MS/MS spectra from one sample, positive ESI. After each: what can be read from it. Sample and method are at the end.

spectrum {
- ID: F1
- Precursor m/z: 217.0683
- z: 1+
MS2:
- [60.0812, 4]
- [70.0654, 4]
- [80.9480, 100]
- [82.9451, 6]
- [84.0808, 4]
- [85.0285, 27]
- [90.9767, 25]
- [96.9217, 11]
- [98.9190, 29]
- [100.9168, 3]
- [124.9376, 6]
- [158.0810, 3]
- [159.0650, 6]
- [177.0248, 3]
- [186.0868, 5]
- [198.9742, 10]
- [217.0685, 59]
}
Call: Likely inorganic or metal-containing ion. A better scan would help confirm this. Elutes at 0.3 min.

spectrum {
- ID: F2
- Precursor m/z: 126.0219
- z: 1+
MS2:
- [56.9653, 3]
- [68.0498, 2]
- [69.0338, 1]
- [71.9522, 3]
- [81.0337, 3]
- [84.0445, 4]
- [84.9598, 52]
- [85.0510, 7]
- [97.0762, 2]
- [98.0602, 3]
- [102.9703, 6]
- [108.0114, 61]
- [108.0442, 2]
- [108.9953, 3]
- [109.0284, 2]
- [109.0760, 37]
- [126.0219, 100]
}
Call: Best structure, with high confidence: Taurine, NCCS(=O)(=O)O (C2H7NO3S, [M+H]+). Elutes at 0.3 min.

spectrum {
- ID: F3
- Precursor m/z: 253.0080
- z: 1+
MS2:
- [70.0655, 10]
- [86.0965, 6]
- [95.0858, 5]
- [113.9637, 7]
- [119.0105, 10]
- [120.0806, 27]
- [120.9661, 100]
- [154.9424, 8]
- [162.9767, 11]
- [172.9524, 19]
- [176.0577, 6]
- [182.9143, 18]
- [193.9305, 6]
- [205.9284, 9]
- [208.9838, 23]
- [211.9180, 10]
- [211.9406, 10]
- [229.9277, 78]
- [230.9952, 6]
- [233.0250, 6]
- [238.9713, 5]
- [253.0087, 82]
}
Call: Losses from the precursor: C5H8O4 to 120.9661. No formula scored well. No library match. Elutes at 0.4 min.

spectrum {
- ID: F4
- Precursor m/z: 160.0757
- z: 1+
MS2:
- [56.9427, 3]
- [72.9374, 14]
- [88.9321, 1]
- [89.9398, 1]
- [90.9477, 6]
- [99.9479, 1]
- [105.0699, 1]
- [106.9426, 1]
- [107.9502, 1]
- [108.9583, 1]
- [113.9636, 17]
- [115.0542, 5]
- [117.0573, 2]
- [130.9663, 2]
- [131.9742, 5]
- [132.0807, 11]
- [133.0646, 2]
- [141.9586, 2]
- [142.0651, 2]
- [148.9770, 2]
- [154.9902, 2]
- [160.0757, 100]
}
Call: The ion is C10H10NO+. A better scan would help confirm this. Elutes at 0.4 min.

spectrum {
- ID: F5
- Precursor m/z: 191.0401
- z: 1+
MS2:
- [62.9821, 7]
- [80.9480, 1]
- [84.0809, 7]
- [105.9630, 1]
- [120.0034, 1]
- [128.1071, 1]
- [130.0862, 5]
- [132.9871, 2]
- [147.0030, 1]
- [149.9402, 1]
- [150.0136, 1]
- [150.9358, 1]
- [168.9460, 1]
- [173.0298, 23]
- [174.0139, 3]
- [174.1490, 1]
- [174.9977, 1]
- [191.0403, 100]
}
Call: Losses from the precursor: NH3 to 174.0139, H2O to 173.0298. No formula scored well. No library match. Elutes at 0.3 min.

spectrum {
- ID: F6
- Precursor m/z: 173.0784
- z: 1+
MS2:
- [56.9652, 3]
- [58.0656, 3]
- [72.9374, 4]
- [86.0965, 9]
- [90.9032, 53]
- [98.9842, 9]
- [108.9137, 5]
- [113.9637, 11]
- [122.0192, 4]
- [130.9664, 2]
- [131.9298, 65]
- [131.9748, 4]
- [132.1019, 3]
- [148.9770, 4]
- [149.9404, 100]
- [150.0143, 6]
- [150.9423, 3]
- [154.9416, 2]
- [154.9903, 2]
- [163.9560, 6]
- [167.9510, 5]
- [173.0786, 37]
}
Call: Ion formula probably C6H14NaO4+. This spectrum alone may not be enough to confirm it. Much of the strong signal is not assigned to this ion. Elutes at 0.4 min.

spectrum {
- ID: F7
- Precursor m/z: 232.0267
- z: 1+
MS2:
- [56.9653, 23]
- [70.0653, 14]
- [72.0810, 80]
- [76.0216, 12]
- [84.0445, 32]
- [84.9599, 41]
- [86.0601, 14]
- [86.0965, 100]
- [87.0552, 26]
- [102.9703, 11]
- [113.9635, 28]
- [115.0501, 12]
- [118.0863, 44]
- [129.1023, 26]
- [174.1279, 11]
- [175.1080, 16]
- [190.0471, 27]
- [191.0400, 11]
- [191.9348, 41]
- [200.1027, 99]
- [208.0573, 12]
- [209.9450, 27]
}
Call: By mass alone: 86.0601 C4H8NO+, 84.0445 C4H6NO+, 70.0653 C4H8N+. Often a marker: 84.0445 (glutamate or glutamine fragment); isomers are possible. No formula scored well. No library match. Elutes at 0.4 min.

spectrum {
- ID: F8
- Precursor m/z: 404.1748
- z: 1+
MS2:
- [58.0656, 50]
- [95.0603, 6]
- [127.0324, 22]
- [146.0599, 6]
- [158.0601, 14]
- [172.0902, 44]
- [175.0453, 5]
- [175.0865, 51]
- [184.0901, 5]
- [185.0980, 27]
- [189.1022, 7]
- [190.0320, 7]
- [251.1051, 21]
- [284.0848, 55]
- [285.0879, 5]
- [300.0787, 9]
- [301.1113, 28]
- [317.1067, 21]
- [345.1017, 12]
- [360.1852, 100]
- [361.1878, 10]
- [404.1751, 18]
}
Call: Losses from the precursor: CO2 to 360.1852, C3H9N to 345.1017. By mass alone: 95.0603 C5H7N2+, 58.0656 C3H8N+. Ranked ion formulas (unconfirmed): C19H26N5O3S+ (93% of fragment height). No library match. Elutes at 0.3 min.

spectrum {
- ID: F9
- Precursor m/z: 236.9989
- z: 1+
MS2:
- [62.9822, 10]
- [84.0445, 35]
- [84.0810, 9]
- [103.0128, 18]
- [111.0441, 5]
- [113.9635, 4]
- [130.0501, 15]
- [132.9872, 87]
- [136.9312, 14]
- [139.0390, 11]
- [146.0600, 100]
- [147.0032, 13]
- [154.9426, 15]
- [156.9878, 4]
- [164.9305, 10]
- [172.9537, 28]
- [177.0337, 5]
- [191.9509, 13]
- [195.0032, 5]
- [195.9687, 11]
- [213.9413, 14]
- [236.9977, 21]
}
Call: Likely inorganic or metal-containing ion. A better scan would help confirm this. Elutes at 0.3 min.

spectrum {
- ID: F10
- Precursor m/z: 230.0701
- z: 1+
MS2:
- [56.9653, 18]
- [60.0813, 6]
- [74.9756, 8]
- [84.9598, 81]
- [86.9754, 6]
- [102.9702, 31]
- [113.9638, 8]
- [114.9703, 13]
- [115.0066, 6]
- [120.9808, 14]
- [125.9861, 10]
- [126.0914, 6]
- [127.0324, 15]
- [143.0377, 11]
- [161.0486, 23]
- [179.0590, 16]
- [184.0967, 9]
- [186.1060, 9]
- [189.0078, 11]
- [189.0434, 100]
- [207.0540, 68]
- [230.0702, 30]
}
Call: Likely calcium adduct ion: CaC8H16NO4+. Elutes at 0.5 min.

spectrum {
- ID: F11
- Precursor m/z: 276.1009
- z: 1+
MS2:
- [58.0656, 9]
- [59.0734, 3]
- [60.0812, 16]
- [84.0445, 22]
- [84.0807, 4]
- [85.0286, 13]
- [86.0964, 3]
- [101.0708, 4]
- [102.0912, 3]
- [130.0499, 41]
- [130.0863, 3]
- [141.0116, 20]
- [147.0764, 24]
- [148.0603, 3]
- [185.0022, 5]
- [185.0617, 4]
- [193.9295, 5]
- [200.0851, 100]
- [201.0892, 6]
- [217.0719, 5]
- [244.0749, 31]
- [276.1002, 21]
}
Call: Losses from the precursor: CH4O to 244.0749. Ranked ion formulas (unconfirmed): C10H18N3O4S+ (87% of fragment height). Top candidate: [M+H]+ of C10H17N3O4S. If C10H18N3O4S+: peaks explained: 244.0749 C9H14N3O3S+, 200.0851 C8H14N3OS+, 147.0764 C5H11N2O3+, 141.0116 C5H5N2OS+, 130.0499 C5H8NO3+, 85.0286 C4H5O2+, 84.0445 C4H6NO+, 60.0812 C3H10N+, 58.0656 C3H8N+. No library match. Elutes at 0.4 min.

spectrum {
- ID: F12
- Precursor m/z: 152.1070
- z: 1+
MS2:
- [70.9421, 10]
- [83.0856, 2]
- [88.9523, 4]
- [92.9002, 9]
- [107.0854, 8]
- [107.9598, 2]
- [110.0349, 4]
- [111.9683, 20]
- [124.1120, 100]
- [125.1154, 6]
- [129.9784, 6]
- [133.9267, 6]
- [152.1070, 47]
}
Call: Likely formula C9H13NO ([M+H]+, ion C9H14NO+). Elutes at 0.4 min.
Annotated peaks: m/z 152.1070 C9H14NO+ precursor; m/z 124.1120 C8H14N+ (loss of CO); m/z 107.0854 C8H11+ (loss of CH3NO)

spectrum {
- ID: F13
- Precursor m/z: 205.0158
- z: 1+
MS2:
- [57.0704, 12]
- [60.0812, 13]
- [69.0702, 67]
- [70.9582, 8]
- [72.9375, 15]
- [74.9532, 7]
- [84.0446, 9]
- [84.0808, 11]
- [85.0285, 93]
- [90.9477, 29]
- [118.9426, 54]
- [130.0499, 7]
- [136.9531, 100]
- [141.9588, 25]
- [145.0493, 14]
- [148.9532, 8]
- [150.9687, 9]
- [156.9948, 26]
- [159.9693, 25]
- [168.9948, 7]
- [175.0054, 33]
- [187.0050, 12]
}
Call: Likely iron adduct ion: FeC6H13O4+. Elutes at 0.4 min.

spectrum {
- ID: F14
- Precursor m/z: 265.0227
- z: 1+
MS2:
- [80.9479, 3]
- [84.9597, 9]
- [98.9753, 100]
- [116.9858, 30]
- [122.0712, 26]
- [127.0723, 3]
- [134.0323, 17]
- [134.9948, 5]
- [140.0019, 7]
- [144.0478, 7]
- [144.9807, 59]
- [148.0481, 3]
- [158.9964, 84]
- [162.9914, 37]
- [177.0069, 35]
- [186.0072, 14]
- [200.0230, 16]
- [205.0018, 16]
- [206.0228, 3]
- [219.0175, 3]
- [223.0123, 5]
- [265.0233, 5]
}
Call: Likely calcium adduct ion: CaC7H13O8+. Elutes at 0.3 min.

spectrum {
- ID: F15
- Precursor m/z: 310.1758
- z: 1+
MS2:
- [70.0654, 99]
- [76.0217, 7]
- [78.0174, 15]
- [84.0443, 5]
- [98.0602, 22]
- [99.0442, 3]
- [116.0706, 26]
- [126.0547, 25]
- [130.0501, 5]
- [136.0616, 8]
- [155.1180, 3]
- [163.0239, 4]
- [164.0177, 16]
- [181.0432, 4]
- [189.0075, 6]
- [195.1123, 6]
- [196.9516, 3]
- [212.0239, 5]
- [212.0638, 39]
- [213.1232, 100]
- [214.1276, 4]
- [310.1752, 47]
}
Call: Likely Pro-Pro-Pro, O=C(O)C1CCCN1C(=O)C1CCCN1C(=O)C1CCCN1 or a close isomer (C15H23N3O4, [M+H]+). Elutes at 0.4 min.
Structure candidates for C15H23N3O4 [M+H]+, most likely first: Pro-Pro-Pro, O=C(O)C1CCCN1C(=O)C1CCCN1C(=O)C1CCCN1 (0.76); not listed (0.24)
Annotated peaks: m/z 310.1752 C15H24N3O4+ precursor; m/z 213.1232 C10H17N2O3+ (loss of C5H7NO); m/z 195.1123 C10H15N2O2+ (loss of C5H9NO2); m/z 130.0501 C5H8NO3+ (loss of C10H16N2O); m/z 126.0547 C6H8NO2+ (loss of C9H16N2O2); m/z 116.0706 C5H10NO2+ (loss of C10H14N2O2); m/z 98.0602 C5H8NO+; m/z 84.0443 C4H6NO+; m/z 70.0654 C4H8N+

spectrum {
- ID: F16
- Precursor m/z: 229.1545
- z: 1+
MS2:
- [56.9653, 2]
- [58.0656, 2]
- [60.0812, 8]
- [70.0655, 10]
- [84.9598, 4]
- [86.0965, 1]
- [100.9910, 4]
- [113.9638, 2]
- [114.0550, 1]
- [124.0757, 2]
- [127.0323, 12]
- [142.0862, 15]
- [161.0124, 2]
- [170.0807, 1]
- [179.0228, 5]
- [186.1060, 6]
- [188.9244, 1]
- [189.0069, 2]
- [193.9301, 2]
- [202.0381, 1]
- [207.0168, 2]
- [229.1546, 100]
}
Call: The ion is C11H21N2O3+. A better scan would help confirm this. Elutes at 0.4 min.

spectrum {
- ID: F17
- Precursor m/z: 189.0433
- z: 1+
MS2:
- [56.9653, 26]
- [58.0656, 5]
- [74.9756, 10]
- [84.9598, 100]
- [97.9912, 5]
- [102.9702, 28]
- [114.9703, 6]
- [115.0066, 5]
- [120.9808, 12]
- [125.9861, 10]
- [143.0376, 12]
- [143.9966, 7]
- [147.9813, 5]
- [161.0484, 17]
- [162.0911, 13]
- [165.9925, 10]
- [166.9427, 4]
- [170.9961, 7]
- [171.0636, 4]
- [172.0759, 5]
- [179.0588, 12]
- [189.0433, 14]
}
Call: Likely calcium adduct ion: CaC7H12NONa+. Elutes at 0.4 min.

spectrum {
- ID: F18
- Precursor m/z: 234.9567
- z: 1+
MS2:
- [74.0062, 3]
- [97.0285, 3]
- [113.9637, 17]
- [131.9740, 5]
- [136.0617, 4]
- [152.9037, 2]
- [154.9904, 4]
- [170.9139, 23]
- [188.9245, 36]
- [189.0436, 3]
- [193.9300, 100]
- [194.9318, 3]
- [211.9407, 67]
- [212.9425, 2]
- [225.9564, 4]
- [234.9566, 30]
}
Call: Likely inorganic or metal-containing ion. Elutes at 0.5 min.

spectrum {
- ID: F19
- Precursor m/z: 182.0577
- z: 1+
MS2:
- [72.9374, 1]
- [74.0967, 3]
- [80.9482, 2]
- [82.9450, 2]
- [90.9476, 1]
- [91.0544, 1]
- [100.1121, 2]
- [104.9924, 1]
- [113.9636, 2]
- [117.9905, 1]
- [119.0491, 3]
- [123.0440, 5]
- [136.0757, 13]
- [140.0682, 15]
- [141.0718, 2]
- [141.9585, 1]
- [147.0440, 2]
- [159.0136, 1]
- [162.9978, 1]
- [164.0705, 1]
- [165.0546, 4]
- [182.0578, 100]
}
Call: The ion is C10H9NNaO+. This ion alone may not settle the call. Elutes at 0.3 min.

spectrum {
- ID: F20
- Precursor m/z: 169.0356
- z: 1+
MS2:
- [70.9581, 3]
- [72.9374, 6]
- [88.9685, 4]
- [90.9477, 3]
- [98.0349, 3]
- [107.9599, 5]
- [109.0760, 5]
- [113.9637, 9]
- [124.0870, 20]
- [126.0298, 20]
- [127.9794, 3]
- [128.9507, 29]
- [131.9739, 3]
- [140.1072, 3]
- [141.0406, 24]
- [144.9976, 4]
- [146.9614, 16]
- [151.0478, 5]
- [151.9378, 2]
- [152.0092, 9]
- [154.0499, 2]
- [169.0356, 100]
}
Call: The ion is C5H5N4O3+. Elutes at 0.4 min.

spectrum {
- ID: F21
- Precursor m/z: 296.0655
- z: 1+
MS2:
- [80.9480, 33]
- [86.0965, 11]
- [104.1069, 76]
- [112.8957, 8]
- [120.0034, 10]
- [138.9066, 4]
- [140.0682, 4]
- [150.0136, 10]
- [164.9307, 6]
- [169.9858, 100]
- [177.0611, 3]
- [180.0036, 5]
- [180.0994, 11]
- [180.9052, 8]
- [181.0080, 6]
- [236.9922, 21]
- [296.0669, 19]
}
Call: The ion is C8H20KNO6P+. A better scan would help confirm this. Elutes at 0.3 min.

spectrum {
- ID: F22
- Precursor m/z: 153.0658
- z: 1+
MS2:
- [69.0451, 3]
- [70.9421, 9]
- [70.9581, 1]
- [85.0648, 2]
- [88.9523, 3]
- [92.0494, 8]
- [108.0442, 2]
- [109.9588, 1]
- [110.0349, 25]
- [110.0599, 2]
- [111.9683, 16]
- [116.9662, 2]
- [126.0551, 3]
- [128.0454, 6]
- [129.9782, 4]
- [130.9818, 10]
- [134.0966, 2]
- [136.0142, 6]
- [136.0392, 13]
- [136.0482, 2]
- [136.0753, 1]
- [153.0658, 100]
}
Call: Likely formula C7H8N2O2 ([M+H]+, ion C7H9N2O2+). Elutes at 0.4 min.

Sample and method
Species: Mus musculus
Acquired on: Q Exactive
Study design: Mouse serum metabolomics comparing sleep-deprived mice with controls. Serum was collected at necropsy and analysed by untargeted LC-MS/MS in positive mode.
Extract: methanol-water (4:1)
Treatment: control (no sleep deprivation)
Strain: C57BL/6N
Method: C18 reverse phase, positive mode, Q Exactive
Health: healthy
Material: serum
Project: ONR Primary - plasma
Repository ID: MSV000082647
